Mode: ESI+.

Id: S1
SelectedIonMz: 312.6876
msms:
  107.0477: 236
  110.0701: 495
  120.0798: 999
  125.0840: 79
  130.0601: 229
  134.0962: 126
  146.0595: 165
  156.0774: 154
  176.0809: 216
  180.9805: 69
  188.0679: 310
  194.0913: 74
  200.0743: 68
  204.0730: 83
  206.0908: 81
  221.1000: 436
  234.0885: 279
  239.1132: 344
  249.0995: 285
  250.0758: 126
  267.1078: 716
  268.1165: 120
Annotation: Small ions: 110.0701 C5H8N3+. No confident formula. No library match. RT 3.6 min.

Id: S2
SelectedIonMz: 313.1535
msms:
  84.0803: 59  # C5H10N+
  103.0544: 125  # C8H7+
  107.0461: 147
  110.0714: 294
  118.0598: 70
  120.0797: 999  # C8H10N+
  121.0821: 67
  130.0656: 190
  131.0505: 52
  136.0784: 89
  146.0555: 51
  157.0815: 91
  162.0914: 55  # C10H12NO+
  181.0733: 53
  188.0722: 54
  204.0737: 70
  206.0948: 61  # C15H12N+
  221.1019: 161
  234.0912: 220  # C16H12NO+
  236.1168: 54
  249.0938: 70
  267.1086: 67
Annotation: Ion C18H21N2O3+, likely [M+H]+ of C18H20N2O3; structure open. Confidence 0.86. RT 3.6 min.
Structure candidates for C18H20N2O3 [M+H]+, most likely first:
48% Phe-Phe, NC(Cc1ccccc1)C(=O)NC(Cc1ccccc1)C(=O)O
3% NC(Cc1ccccc1)C(=O)NC(C=O)Cc1ccc(O)cc1
49% something else

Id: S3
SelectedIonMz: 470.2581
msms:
  84.0459: 73
  86.0937: 68
  101.0710: 208  # C4H9N2O+
  120.0814: 68
  132.1025: 165
  141.0655: 74  # C6H9N2O2+
  145.0646: 54  # C10H9O+
  166.0842: 54
  173.1267: 55  # C8H17N2O2+
  175.0766: 57
  183.1120: 999  # C9H15N2O2+
  184.1156: 57
  196.1446: 63
  197.1286: 466  # C10H17N2O2+
  210.1234: 57  # C10H16N3O2+
  211.1077: 281  # C10H15N2O3+
  227.1096: 50
  228.1321: 50  # C10H18N3O3+
  229.1556: 70
  242.1487: 214  # C11H20N3O3+
  243.1332: 303  # C11H19N2O4+
  339.1658: 67
Annotation: Ion C21H36N5O7+, likely [M+H]+ of C21H35N5O7; structure open. Confidence 0.83. RT 3.6 min.
Structure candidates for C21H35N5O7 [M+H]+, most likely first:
8% CC(C)CC(NC(=O)C(CCC(N)=O)NC(=O)C(NC(=O)C1CCC(=O)N1)C(C)C)C(=O)O (in silico)
7% CCC(C)C(NC(=O)C(CCC(N)=O)NC(=O)C(NC(=O)C1CCC(=O)N1)C(C)C)C(=O)O (in silico)
85% something else

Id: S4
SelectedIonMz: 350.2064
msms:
  86.0986: 64
  103.0553: 114
  107.0456: 75  # C2H7N2O3+
  110.0671: 76
  120.0800: 999  # C8H10N+
  121.0656: 88
  121.0863: 110
  122.0606: 76
  123.0420: 461  # C5H5N3O+•
  130.1171: 70
  135.0486: 69
  137.0662: 126
  138.0873: 104  # C3H12N3O3+
  149.0582: 71  # C9H9O2+
  151.0374: 191  # C8H7O3+
  157.1343: 61
  179.0748: 64
  181.0449: 93
  192.1389: 86
  196.0992: 94
  206.0900: 68  # C10H12N3O2+
  214.1080: 60
Annotation: Ion C18H28N3O4+, likely [M+H]+ of C18H27N3O4; structure open. This scan alone may not settle the call. Confidence 0.82. RT 3.7 min.
Structure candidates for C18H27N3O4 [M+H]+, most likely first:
19% Phe-Ala-Ile, CCC(C)C(NC(=O)C(C)NC(=O)C(N)Cc1ccccc1)C(=O)O
5% Ala-Phe-Ile, CCC(C)C(NC(=O)C(Cc1ccccc1)NC(=O)C(C)N)C(=O)O
3% Ala-Phe-Leu, CC(C)CC(NC(=O)C(Cc1ccccc1)NC(=O)C(C)N)C(=O)O
3% Phe-Ala-Leu, CC(C)CC(NC(=O)C(C)NC(=O)C(N)Cc1ccccc1)C(=O)O
3% Phe-Ile-Ala, CCC(C)C(NC(=O)C(N)Cc1ccccc1)C(=O)NC(C)C(=O)O
67% something else

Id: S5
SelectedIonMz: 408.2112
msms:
  84.0458: 107
  84.0851: 120
  87.1031: 143
  107.0475: 108
  120.0808: 999  # C8H10N+
  121.0853: 147
  128.1080: 400
  136.0775: 391
  137.0625: 118
  138.0950: 104
  147.0415: 114  # C7H5N3O+•
  152.1044: 108
  166.0825: 181
  170.1181: 108
  177.0552: 120  # C13H7N+•
  190.0682: 123
  197.1276: 281  # C10H17N2O2+
  215.1387: 331  # C10H19N2O3+
  230.1381: 268  # C11H20NO4+
  247.1258: 105  # C10H19N2O5+
  258.0423: 96
  290.1017: 111  # C15H16NO5+
Annotation: Ion C20H30N3O6+, likely [M+H]+ of C20H29N3O6; structure open. Confidence 0.75. RT 3.7 min.
Structure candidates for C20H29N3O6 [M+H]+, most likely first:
16% Glu-Leu-Phe, CC(C)CC(NC(=O)C(N)CCC(=O)O)C(=O)NC(Cc1ccccc1)C(=O)O
11% Glu-Ile-Phe, CCC(C)C(NC(=O)C(N)CCC(=O)O)C(=O)NC(Cc1ccccc1)C(=O)O
7% Phe-Leu-Glu, CC(C)CC(NC(=O)C(N)Cc1ccccc1)C(=O)NC(CCC(=O)O)C(=O)O
5% Phe-Glu-Leu, CC(C)CC(NC(=O)C(CCC(=O)O)NC(=O)C(N)Cc1ccccc1)C(=O)O
4% Glu-Phe-Leu, CC(C)CC(NC(=O)C(Cc1ccccc1)NC(=O)C(N)CCC(=O)O)C(=O)O
57% something else

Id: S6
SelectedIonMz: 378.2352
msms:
  86.0942: 135
  95.0853: 106  # C7H11+
  103.0533: 154  # C8H7+
  120.0812: 999  # C8H10N+
  121.0817: 136
  123.0433: 206  # C7H7O2+
  135.0839: 91
  137.0220: 191  # C7H5O3+
  138.0343: 100
  146.0595: 94  # C9H8NO+
  147.0422: 131
  149.0589: 85  # C9H9O2+
  175.0741: 439  # C11H11O2+
  176.0806: 141  # C9H10N3O+
  187.1500: 123
  193.0869: 99
  202.1194: 93
  209.0810: 89  # C11H13O4+
  229.1548: 86  # C11H21N2O3+
  233.1667: 86
  235.0925: 97
  285.0783: 89
Annotation: Ion C20H32N3O4+, likely [M+H]+ of C20H31N3O4; structure open. Confidence 0.86. RT 3.7 min.
Structure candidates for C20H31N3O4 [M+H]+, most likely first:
7% Phe-Val-Ile, CCC(C)C(NC(=O)C(NC(=O)C(N)Cc1ccccc1)C(C)C)C(=O)O
7% Phe-Ile-Val, CCC(C)C(NC(=O)C(N)Cc1ccccc1)C(=O)NC(C(=O)O)C(C)C
86% something else

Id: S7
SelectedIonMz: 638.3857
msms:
  117.0791: 52
  137.0570: 67
  141.1007: 84  # C7H13N2O+
  169.0940: 78
  183.1465: 174
  186.1227: 298  # C8H16N3O2+
  205.0466: 50  # C7H5N6O2+
  210.1147: 56
  211.1410: 82
  213.1626: 76  # C16H21+
  214.1143: 200
  215.1369: 999  # C10H19N2O3+
  216.1331: 113  # C9H18N3O3+
  236.1102: 52
  263.1371: 85  # C14H19N2O3+
  279.0900: 49  # C20H11N2+
  295.1620: 85
  311.1652: 93  # C9H23N6O6+
  314.1270: 59
  314.1699: 73
  424.2495: 45  # C15H34N7O7+
  425.2791: 148  # C26H37N2O3+
Annotation: Ion C30H52N7O8+, likely [M+H]+ of C30H51N7O8; structure open. Likely class: Polypeptides. This scan alone may not settle the call. Confidence 0.85. RT 3.7 min.

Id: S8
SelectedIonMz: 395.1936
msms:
  120.0796: 67  # C8H10N+
  124.0751: 50  # C7H10NO+
  212.1059: 257  # C14H14NO+
  226.1203: 301  # C15H16NO+
  227.1236: 41
  271.1184: 999  # C16H17NO3+•
  272.1248: 323  # C16H18NO3+
  273.1264: 54
Annotation: Ion C23H27N2O4+, likely [M+H]+ of C23H26N2O4; structure open. This scan alone may not settle the call. Confidence 0.72. RT 3.8 min.

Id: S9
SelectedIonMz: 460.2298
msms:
  137.0587: 137  # C8H9O2+
  145.0273: 48  # C9H5O2+
  177.0530: 128  # C10H9O3+
  221.0783: 999  # C12H13O4+
  222.0824: 128
Annotation: Tentative composition C25H34NO7+. Confidence 0.66. RT 3.9 min.
Structure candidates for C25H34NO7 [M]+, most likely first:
11% COc1cc(CC(CO)Oc2ccc(C=CC(=O)OCC[N+](C)(C)C)cc2OC)ccc1O (in silico)
89% something else

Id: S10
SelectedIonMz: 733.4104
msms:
  86.0973: 96
  120.0789: 56
  136.0737: 194  # C6H8N4+•
  187.1097: 74
  215.1374: 999  # C10H19N2O3+
  216.1424: 124
  224.0575: 64
  233.1265: 55  # C13H17N2O2+
  235.0993: 64
  243.1321: 471  # C11H19N2O4+
  245.0810: 70
  271.1192: 154
  272.1224: 64
  304.1349: 105  # C8H22N3O9+
  328.2271: 61  # C21H30NO2+
  338.2080: 61
  356.2157: 318  # C17H30N3O5+
  357.2137: 80
  378.1970: 328
  395.1940: 326
  396.1965: 58
  397.2105: 56
Annotation: Ion C36H57N6O10+, likely [M+H]+ of C36H56N6O10; structure open. This scan alone may not settle the call. Confidence 0.82. RT 3.9 min.

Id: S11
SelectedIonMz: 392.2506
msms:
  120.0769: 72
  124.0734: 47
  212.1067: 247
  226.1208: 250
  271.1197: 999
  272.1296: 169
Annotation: Tentative composition C21H34N3O4+. This scan alone may not settle the call. Much of the strong signal is not assigned to this ion. RT 3.9 min.

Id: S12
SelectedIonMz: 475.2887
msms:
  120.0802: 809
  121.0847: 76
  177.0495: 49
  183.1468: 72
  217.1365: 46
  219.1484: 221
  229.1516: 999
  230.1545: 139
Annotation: Ion formula C25H39N4O5+; adduct and structure open. RT 4.0 min.

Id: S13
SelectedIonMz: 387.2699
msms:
  105.0697: 75  # C8H9+
  121.0274: 49  # C7H5O2+
  134.0929: 90  # C7H13NNa+
  143.0634: 49
  157.0979: 49
  165.0945: 61
  166.0864: 61  # C9H12NO2+
  168.1390: 50
  178.1174: 243
  189.0885: 74
  196.1238: 52
  197.0403: 59
  205.0601: 61
  205.1299: 999  # C10H18N2NaO+
  206.1331: 236
  209.1050: 50
  211.1441: 58
  219.1403: 49
  220.1366: 90
  241.0864: 58
  265.0826: 56
  312.1821: 65
Annotation: Ion formula C20H36N4NaO2+; adduct and structure open. This scan alone may not settle the call. Confidence 0.96. RT 4.0 min.

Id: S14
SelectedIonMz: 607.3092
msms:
  343.1629: 999  # C19H23N2O4+
  344.1635: 168
  464.2148: 58  # C26H30N3O5+
  465.2234: 98  # C28H33O6+
  466.2332: 99
  589.2943: 51
  607.3073: 105  # precursor
Annotation: Ion C33H43N4O7+, likely [M+H]+ of C33H42N4O7; structure open. Likely class: Tetrapyrroles and derivatives. Confidence 0.81. RT 4.1 min.

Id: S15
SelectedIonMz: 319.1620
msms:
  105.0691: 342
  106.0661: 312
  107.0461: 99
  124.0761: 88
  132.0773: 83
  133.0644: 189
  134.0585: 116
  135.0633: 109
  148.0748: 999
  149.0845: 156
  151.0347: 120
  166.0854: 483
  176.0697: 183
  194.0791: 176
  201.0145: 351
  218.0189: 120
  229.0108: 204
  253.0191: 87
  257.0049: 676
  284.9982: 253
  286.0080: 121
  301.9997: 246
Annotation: Ion formula C17H23N2O4+; adduct and structure open. This scan alone may not settle the call. RT 4.1 min.

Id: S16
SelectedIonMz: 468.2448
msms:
  107.0489: 67  # C7H7O+
  110.0696: 75  # C5H8N3+
  123.0639: 41  # C4H11O4+
  129.1015: 51  # C6H13N2O+
  139.0391: 43  # C7H7O3+
  156.0757: 86  # C6H10N3O2+
  169.0937: 43
  180.0974: 42  # C5H14N3O4+
  221.1342: 41
  225.0775: 44
  283.1396: 53
  285.1588: 206  # C17H21N2O2+
  301.1434: 41  # C18H21O4+
  336.0675: 44
  343.1599: 202
  344.1698: 999  # C19H24N2O4+•
  345.1720: 94
  420.2833: 44
  450.2914: 44
Annotation: Tentative composition C26H34N3O5+. This scan alone may not settle the call. Confidence 0.64. RT 4.1 min.

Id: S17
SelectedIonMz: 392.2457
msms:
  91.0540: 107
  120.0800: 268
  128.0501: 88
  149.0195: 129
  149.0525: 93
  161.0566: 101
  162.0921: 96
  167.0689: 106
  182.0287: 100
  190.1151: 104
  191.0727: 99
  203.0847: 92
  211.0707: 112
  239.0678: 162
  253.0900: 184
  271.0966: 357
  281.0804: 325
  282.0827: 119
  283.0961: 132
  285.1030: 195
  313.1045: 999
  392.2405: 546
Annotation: Small ions: 120.0800 C8H10N+, 91.0540 C7H7+. No confident formula. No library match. RT 4.1 min.

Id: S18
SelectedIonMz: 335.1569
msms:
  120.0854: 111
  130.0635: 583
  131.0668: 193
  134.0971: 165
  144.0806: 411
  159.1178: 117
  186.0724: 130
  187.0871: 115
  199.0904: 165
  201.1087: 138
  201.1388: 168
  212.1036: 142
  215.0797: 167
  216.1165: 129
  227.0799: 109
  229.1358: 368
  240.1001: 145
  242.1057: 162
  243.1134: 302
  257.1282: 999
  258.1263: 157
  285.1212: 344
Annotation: Tentative composition C20H20N3O2+. What was isolated is the M+1 isotope of that ion. RT 4.2 min.

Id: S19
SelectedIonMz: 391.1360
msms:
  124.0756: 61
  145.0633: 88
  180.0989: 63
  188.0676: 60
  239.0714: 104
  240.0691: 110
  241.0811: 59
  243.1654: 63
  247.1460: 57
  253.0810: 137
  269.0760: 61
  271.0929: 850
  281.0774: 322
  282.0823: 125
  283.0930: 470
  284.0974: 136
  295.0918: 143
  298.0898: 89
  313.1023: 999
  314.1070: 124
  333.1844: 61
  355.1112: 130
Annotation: Tentative composition C20H23O8+. This scan alone may not settle the call. Much of the strong signal is not assigned to this ion. RT 4.2 min.

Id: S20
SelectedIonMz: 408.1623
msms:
  107.0484: 69  # C7H7O+
  123.0450: 112
  124.0739: 70
  180.1010: 113  # C10H14NO2+
  239.0704: 97
  253.0762: 106
  264.1190: 61
  271.0941: 509  # C16H15O4+
  272.0977: 99
  281.0795: 454  # C17H13O4+
  282.0809: 99
  282.1300: 106
  283.0931: 185  # C17H15O4+
  285.1119: 75  # C17H17O4+
  295.0986: 67
  298.0796: 65
  299.0890: 75  # C17H15O5+
  313.1051: 999  # C18H17O5+
  314.1072: 373
  315.1155: 73
  355.1118: 378
  356.1199: 61
Annotation: Tentative composition C20H26NO8+. Confidence 0.80. RT 4.2 min.

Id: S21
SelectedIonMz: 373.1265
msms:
  96.0799: 75
  131.0734: 84
  133.1026: 104
  160.0889: 73
  165.0530: 72  # C9H9O3+
  204.0979: 80
  208.0863: 93
  225.0875: 72
  232.0981: 83
  241.0770: 99
  245.0504: 72
  253.0818: 133
  271.0935: 999  # C16H15O4+
  272.1009: 150
  281.0786: 311  # C17H13O4+
  282.0849: 186
  295.0928: 86  # C18H15O4+
  298.0883: 164
  299.0958: 86
  313.1042: 826  # C18H17O5+
  314.1110: 170  # C18H18O5+•
  355.1134: 142  # C20H19O6+
Annotation: Ion C20H21O7+, likely [M+H]+ of C20H20O7; structure open. Confidence 0.77. RT 4.2 min.

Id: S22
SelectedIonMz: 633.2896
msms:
  250.1448: 42
  267.1694: 92  # C14H23N2O3+
  343.1287: 67
  351.0899: 55  # C14H15N4O7+
  369.0928: 48
  392.1882: 52
  436.1845: 74  # C24H26N3O5+
  450.2015: 293
  451.2090: 41
  465.2253: 297
  466.2279: 74
  491.2034: 102  # C29H31O7+
  508.2044: 999  # C27H30N3O7+
  509.2120: 842  # C29H33O8+
  510.2193: 355  # C27H32N3O7+
  511.2284: 92
  633.2894: 340  # precursor
Annotation: Tentative composition C34H41N4O8+. Confidence 0.59. RT 4.3 min.

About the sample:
Listed for the study as a whole: Homo sapiens, Bacteria
Acquired on: Orbitrap Fusion
Preparation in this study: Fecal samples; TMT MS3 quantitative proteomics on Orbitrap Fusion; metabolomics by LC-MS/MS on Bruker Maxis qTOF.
Study: UC Severity Multiomics MSV000082094
Keywords: Ulcerative Colitis, Metaproteomics, Quantitative Proteomics
